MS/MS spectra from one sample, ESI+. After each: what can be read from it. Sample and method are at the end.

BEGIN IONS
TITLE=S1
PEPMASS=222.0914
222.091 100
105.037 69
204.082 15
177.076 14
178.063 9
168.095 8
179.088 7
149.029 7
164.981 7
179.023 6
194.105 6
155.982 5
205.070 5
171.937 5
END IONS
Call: Best ion formula, uncertain: C15H12NO+. This scan alone may not settle the call. RT 826 s.

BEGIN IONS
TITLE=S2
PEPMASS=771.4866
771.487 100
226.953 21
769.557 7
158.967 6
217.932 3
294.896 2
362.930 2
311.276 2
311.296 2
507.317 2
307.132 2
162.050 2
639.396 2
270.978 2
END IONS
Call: Best ion formula, uncertain: C43H73NaO8P+. Another ion of the same compound would help confirm this. RT 594 s.

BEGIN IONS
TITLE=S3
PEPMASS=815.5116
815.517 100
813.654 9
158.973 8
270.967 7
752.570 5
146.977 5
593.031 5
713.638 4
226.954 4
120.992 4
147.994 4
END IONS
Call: Best ion formula, uncertain: C45H77NaO9P+. Another ion of the same compound would help confirm this. RT 687 s.

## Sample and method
Source given for the study: animalia
MS platform: maXis
Preparation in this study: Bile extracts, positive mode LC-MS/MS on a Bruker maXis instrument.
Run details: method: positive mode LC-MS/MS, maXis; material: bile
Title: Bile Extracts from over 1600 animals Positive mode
